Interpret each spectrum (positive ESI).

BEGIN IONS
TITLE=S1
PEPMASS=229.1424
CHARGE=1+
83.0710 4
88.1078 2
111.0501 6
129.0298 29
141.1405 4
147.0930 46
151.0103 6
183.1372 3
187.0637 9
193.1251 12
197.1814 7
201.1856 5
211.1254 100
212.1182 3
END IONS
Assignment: Best ion formula, uncertain: C12H21O4+. This scan alone may not settle the call. Much of the strong signal is not assigned to this ion. RT = 635 s

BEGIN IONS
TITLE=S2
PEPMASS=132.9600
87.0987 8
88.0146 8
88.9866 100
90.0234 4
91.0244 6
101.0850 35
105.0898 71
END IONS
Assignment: Reads as inorganic or metal-containing ion. This scan alone may not settle the call. RT = 630 s

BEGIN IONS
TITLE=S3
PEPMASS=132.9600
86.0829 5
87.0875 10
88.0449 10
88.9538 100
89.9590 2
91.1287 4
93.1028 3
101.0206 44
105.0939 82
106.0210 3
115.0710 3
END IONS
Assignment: Reads as inorganic or metal-containing ion. This scan alone may not settle the call. RT = 626 s

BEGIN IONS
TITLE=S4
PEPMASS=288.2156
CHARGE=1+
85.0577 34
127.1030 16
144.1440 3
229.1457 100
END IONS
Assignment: Best ion formula, uncertain: C15H30NO4+. This scan alone may not settle the call. RT = 628 s.
Peak assignments: 229.1457 C12H21O4+

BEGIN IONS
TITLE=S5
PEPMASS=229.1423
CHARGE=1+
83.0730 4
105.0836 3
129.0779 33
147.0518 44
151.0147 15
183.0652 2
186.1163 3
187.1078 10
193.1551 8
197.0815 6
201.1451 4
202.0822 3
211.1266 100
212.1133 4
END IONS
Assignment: Best ion formula, uncertain: C12H21O4+. This scan alone may not settle the call. Much of the strong signal is not assigned to this ion. RT = 630 s

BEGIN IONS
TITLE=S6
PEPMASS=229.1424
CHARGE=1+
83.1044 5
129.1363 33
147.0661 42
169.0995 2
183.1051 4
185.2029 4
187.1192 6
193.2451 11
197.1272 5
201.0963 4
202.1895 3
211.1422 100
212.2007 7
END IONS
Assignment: Best ion formula, uncertain: C12H21O4+. This scan alone may not settle the call. Much of the strong signal is not assigned to this ion. RT = 629 s

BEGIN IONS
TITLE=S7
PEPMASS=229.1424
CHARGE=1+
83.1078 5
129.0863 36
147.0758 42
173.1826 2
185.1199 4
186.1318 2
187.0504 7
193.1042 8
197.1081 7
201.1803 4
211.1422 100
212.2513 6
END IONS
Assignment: Best ion formula, uncertain: C12H21O4+. This scan alone may not settle the call. Much of the strong signal is not assigned to this ion. RT = 628 s

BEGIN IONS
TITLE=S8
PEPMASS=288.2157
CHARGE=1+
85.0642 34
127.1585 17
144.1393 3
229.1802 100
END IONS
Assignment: Best ion formula, uncertain: C15H30NO4+. This scan alone may not settle the call. RT = 627 s.
Peak assignments: 85.0642 C5H9O+; 229.1802 C13H25O3+

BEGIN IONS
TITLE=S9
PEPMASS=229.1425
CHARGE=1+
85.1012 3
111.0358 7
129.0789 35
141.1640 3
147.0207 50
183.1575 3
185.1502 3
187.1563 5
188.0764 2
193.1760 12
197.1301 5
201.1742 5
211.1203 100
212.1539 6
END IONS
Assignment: Best ion formula, uncertain: C12H21O4+. This scan alone may not settle the call. Much of the strong signal is not assigned to this ion. RT = 627 s

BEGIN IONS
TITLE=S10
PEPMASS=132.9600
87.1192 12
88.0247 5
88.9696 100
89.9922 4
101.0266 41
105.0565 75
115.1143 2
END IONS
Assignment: Reads as inorganic or metal-containing ion. This scan alone may not settle the call. RT = 633 s

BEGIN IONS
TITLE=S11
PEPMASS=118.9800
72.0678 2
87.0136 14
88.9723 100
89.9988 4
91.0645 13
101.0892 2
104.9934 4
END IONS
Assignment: Reads as inorganic or metal-containing ion. This scan alone may not settle the call. RT = 630 s

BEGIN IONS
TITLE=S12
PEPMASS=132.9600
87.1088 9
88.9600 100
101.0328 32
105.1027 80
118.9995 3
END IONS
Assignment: Reads as inorganic or metal-containing ion. This scan alone may not settle the call. RT = 631 s

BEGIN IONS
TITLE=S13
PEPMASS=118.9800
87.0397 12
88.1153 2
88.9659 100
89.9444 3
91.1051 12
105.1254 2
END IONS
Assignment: Reads as inorganic or metal-containing ion. This scan alone may not settle the call. RT = 628 s

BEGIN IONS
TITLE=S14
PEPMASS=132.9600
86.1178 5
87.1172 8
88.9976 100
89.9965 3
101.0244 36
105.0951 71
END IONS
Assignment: Reads as inorganic or metal-containing ion. This scan alone may not settle the call. RT = 627 s

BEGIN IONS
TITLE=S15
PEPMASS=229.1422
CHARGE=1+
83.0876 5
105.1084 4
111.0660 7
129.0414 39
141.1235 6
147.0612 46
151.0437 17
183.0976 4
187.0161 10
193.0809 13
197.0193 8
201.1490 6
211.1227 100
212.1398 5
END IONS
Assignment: Best ion formula, uncertain: C12H21O4+. This scan alone may not settle the call. Much of the strong signal is not assigned to this ion. RT = 631 s

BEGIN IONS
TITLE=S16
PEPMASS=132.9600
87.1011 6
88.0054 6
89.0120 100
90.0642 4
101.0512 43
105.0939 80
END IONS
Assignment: Reads as inorganic or metal-containing ion. This scan alone may not settle the call. RT = 632 s

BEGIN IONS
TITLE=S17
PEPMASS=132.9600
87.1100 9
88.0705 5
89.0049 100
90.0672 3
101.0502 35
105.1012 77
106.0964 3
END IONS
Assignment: Reads as inorganic or metal-containing ion. This scan alone may not settle the call. RT = 635 s

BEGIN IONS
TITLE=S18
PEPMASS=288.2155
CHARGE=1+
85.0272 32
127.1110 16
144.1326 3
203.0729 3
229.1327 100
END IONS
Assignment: Best ion formula, uncertain: C15H30NO4+. This scan alone may not settle the call. RT = 629 s

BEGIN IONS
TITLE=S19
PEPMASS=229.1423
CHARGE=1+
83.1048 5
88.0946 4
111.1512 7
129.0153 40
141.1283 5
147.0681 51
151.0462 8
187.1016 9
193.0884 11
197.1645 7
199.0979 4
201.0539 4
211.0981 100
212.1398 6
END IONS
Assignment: The ion is C12H21O4+. This scan alone may not settle the call. Much of the strong signal is not assigned to this ion. RT = 630 s

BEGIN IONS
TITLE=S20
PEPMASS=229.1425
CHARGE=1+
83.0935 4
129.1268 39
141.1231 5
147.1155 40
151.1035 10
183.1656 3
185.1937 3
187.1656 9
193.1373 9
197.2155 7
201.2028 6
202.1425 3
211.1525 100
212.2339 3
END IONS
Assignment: Best ion formula, uncertain: C12H21O4+. This scan alone may not settle the call. Much of the strong signal is not assigned to this ion. RT = 634 s

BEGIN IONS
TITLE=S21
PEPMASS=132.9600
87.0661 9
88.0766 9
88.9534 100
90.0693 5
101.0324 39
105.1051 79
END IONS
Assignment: Reads as inorganic or metal-containing ion. This scan alone may not settle the call. RT = 629 s

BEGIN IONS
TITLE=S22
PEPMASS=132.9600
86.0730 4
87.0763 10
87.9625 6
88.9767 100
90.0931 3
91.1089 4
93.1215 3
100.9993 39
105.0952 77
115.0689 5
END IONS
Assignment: Reads as inorganic or metal-containing ion. This scan alone may not settle the call. RT = 628 s

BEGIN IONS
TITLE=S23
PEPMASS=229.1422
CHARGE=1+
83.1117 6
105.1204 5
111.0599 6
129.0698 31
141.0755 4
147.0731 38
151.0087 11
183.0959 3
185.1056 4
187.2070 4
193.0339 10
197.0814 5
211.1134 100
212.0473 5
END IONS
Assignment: Best ion formula, uncertain: C12H21O4+. This scan alone may not settle the call. Much of the strong signal is not assigned to this ion. RT = 632 s

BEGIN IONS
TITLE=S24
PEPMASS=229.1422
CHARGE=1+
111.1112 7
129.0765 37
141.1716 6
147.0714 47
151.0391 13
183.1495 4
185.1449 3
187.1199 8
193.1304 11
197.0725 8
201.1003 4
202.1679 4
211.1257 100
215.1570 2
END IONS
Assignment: Best ion formula, uncertain: C12H21O4+. This scan alone may not settle the call. Much of the strong signal is not assigned to this ion. RT = 633 s

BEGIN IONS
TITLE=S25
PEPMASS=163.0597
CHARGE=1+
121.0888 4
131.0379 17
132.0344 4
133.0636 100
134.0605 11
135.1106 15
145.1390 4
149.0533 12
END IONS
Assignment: Best ion formula, uncertain: C6H11O5+. This scan alone may not settle the call. Much of the strong signal is not assigned to this ion. RT = 634 s

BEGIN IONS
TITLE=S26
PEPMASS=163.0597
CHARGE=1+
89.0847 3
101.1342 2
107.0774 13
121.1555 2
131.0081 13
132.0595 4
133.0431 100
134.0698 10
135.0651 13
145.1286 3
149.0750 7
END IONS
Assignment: Best ion formula, uncertain: C6H11O5+. This scan alone may not settle the call. Much of the strong signal is not assigned to this ion. RT = 635 s

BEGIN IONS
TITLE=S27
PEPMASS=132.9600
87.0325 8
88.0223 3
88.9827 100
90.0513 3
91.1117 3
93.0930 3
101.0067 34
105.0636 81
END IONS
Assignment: Reads as inorganic or metal-containing ion. This scan alone may not settle the call. RT = 636 s

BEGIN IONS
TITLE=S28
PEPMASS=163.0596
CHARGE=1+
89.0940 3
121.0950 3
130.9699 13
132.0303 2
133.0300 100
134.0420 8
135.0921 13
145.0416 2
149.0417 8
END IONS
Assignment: Best ion formula, uncertain: C6H11O5+. This scan alone may not settle the call. Much of the strong signal is not assigned to this ion. RT = 636 s

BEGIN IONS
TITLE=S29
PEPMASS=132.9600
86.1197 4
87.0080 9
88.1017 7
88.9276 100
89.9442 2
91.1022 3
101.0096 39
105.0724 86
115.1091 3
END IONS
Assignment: Reads as inorganic or metal-containing ion. This scan alone may not settle the call. RT = 634 s

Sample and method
Organism: Homo sapiens
Mass spectrometer: LTQ Orbitrap Velos (Thermo Scientific)
Preparation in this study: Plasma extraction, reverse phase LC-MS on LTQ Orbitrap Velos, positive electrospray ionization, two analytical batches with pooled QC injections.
Material: maternal plasma
Dataset: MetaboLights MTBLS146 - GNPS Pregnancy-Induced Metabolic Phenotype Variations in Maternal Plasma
